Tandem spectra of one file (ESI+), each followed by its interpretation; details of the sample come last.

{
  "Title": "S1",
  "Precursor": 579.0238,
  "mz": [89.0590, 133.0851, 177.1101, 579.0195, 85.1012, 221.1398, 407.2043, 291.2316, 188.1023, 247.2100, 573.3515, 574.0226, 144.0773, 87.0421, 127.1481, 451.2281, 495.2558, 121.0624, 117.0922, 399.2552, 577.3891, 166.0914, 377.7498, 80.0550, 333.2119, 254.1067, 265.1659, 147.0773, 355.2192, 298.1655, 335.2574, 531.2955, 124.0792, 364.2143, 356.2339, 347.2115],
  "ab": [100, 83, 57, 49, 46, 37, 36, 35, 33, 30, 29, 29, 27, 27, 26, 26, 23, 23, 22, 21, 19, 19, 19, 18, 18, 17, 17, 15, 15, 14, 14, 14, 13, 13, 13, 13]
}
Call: By mass alone: 133.0851 C6H13O3+, 127.1481 C9H19+, 89.0590 C4H9O2+, 85.1012 C6H13+. No confident formula. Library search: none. RT = 6.3 min

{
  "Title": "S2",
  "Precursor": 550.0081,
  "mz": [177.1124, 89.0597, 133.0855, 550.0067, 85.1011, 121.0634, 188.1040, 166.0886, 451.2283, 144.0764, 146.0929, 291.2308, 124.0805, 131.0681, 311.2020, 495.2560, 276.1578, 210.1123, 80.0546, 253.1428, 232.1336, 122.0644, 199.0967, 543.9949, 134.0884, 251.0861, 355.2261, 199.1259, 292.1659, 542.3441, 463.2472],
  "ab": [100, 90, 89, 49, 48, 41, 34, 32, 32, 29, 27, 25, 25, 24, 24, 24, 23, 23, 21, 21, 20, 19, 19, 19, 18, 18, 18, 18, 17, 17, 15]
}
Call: By mass alone: 144.0764 C5H10N3O2+, 133.0855 C6H13O3+, 89.0597 C4H9O2+, 85.1011 C6H13+. No confident formula. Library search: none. RT = 6.3 min

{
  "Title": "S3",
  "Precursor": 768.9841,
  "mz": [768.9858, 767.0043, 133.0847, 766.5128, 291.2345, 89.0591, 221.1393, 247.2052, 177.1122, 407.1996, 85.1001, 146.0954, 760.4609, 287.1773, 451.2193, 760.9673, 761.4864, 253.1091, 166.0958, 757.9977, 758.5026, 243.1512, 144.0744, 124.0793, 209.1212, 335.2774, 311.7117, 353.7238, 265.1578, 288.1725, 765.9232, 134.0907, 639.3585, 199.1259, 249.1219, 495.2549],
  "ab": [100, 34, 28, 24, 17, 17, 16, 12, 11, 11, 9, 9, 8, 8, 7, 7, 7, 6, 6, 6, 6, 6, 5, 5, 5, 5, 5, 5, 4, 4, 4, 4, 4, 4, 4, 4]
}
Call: By mass alone: 146.0954 C10H12N+, 89.0591 C4H9O2+. No confident formula. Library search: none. RT = 6.3 min

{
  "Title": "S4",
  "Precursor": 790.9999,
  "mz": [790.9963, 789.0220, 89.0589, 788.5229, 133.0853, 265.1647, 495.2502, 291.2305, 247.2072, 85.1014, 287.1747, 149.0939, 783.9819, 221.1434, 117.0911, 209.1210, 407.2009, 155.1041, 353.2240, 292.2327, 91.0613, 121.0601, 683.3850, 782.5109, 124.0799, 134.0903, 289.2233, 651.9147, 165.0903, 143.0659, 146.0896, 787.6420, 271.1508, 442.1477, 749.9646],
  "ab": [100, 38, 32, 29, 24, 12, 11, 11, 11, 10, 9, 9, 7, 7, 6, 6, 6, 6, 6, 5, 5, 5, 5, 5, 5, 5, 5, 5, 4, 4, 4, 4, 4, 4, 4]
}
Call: By mass alone: 133.0853 C6H13O3+, 117.0911 C6H13O2+, 89.0589 C4H9O2+. No confident formula. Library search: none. RT = 6.3 min

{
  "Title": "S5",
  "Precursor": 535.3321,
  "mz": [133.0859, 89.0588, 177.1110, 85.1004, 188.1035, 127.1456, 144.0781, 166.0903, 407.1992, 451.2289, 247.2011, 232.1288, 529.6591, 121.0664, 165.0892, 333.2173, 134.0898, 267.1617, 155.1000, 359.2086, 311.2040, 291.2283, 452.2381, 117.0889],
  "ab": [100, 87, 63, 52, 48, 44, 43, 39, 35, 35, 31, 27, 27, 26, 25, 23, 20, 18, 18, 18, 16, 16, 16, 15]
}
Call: By mass alone: 133.0859 C6H13O3+, 85.1004 C6H13+. No confident formula. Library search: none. RT = 6.3 min

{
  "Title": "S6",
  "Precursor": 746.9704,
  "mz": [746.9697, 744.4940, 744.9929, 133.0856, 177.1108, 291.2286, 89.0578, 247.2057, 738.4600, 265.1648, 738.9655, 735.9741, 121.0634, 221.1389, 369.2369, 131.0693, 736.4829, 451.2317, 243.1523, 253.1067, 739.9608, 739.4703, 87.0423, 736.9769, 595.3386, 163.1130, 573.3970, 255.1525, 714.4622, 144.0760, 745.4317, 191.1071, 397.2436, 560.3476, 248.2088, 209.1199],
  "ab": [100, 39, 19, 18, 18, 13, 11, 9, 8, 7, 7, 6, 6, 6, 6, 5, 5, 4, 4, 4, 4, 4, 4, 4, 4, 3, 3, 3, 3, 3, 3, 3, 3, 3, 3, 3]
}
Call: By mass alone: 144.0760 C5H10N3O2+, 133.0856 C6H13O3+, 131.0693 C6H11O3+. No confident formula. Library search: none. RT = 6.3 min

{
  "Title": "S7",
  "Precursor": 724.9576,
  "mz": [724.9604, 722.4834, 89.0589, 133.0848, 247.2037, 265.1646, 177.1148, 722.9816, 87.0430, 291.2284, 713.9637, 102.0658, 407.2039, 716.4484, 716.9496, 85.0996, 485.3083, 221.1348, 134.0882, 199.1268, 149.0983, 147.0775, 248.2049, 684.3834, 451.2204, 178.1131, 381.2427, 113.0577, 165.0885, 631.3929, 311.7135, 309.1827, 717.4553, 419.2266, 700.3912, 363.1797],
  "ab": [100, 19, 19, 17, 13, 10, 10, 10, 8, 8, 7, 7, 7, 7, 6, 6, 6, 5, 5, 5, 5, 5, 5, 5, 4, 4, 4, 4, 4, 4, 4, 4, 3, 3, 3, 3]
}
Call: By mass alone: 102.0658 C3H8N3O+, 89.0589 C4H9O2+. No confident formula. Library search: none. RT = 6.3 min

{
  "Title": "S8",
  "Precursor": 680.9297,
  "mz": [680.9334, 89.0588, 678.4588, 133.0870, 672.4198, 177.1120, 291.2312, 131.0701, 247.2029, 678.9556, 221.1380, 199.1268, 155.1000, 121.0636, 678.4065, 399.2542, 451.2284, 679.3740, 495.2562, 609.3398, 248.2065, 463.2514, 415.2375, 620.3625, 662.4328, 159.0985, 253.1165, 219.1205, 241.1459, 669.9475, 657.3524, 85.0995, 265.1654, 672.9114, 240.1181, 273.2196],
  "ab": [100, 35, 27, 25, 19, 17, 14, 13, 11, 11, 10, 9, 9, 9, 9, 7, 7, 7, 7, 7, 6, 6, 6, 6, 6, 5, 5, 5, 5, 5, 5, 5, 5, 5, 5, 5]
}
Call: By mass alone: 131.0701 C6H11O3+, 89.0588 C4H9O2+. No confident formula. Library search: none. RT = 6.3 min

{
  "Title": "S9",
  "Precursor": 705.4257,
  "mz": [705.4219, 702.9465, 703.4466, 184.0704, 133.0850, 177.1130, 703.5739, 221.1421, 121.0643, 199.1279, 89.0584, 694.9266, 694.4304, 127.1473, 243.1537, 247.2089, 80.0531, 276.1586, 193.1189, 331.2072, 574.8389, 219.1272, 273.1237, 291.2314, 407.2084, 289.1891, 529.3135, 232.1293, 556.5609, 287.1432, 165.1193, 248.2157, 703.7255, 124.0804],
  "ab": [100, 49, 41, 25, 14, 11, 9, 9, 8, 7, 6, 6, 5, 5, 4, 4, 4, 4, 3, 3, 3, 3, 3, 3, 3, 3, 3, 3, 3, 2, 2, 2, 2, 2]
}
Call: By mass alone: 133.0850 C6H13O3+, 127.1473 C9H19+, 121.0643 C8H9O+. No confident formula. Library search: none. RT = 6.3 min

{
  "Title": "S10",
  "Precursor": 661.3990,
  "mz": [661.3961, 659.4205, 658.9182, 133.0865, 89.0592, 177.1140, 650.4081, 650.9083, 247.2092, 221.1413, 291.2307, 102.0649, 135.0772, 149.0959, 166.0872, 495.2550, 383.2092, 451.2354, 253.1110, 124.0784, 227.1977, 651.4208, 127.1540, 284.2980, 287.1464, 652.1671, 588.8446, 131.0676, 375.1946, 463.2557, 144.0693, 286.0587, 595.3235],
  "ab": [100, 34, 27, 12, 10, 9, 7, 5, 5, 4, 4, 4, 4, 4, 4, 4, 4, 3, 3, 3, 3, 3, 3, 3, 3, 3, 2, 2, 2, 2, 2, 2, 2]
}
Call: By mass alone: 149.0959 C10H13O+, 89.0592 C4H9O2+. No confident formula. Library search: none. RT = 6.4 min

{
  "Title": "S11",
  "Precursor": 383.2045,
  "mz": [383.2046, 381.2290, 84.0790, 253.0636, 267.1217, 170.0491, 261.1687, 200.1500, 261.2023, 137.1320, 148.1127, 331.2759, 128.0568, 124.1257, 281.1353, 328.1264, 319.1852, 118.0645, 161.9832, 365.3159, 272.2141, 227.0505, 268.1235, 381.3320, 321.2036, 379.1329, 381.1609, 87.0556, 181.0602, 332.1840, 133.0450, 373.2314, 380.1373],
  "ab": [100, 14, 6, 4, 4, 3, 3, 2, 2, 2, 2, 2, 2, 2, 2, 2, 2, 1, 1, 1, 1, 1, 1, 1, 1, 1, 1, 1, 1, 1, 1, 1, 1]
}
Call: By mass alone: 137.1320 C10H17+, 118.0645 C8H8N+. No confident formula. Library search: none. RT = 6.4 min

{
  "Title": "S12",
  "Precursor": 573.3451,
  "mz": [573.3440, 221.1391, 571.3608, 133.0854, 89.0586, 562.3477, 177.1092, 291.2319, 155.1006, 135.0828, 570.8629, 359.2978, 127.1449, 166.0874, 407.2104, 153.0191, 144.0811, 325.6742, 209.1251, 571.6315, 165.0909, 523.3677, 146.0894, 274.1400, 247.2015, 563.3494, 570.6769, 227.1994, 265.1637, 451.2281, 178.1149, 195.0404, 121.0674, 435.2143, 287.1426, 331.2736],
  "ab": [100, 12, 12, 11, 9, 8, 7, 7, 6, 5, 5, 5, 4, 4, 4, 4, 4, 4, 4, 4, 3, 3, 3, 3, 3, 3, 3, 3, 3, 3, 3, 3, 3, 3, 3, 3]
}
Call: By mass alone: 165.0909 C10H13O2+, 133.0854 C6H13O3+. No confident formula. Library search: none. RT = 6.4 min

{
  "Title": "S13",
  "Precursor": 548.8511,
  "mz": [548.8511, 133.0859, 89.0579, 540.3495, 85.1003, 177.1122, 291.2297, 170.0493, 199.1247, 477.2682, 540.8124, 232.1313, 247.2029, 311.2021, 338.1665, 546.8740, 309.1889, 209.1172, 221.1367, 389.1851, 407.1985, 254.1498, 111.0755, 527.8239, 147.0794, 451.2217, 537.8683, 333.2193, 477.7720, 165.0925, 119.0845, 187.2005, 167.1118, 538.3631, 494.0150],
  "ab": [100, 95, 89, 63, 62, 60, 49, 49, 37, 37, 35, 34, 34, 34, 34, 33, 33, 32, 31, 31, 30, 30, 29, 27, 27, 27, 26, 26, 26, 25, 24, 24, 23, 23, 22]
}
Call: By mass alone: 133.0859 C6H13O3+, 119.0845 C9H11+. No confident formula. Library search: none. RT = 6.4 min

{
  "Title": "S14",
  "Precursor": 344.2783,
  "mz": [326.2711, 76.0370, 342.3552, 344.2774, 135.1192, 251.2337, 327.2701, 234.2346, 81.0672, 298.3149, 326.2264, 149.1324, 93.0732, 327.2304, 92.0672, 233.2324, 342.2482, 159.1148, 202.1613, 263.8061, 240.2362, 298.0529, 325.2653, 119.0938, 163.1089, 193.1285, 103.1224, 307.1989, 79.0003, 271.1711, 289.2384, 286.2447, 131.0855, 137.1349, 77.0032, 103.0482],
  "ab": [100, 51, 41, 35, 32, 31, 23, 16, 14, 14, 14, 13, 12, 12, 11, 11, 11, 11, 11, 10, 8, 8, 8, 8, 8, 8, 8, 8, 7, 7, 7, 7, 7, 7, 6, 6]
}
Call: Tentative composition C19H38NO4+. Some main peaks are unassigned, so the spectrum may be mixed. RT = 6.4 min

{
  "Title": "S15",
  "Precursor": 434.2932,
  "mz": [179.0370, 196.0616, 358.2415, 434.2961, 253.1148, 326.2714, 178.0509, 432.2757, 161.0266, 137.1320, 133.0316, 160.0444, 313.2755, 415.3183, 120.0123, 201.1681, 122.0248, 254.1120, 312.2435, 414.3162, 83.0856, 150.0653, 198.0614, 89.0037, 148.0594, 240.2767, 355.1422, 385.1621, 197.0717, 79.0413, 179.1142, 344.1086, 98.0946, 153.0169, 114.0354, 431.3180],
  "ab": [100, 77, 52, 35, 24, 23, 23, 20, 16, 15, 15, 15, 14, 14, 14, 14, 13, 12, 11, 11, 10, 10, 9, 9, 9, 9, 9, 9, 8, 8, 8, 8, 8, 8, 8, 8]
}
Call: Tentative composition C22H44NO5S+. RT = 6.4 min

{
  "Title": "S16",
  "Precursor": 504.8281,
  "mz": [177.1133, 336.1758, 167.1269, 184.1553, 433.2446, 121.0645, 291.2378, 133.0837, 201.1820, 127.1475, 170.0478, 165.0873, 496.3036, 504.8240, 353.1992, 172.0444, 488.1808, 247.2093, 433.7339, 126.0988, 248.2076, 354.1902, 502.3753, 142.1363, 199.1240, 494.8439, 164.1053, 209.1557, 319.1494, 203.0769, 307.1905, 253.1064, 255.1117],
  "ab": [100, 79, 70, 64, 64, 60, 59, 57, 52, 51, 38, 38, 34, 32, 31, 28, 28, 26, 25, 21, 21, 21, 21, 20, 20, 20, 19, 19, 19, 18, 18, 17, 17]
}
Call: By mass alone: 127.1475 C9H19+, 121.0645 C8H9O+. No confident formula. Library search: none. RT = 6.4 min

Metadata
Organism: Homo sapiens
MS platform: maXis impact HD
Preparation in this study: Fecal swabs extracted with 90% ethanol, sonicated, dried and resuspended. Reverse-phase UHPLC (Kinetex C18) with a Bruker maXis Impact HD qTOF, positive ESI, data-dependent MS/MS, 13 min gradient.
Material: stool (fecal swab)
Method: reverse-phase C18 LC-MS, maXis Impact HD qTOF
Extract: 90% ethanol-water
Project: American Gut Phase 1 - Metabolomics
Tags: human, stool, fecal, metabolome
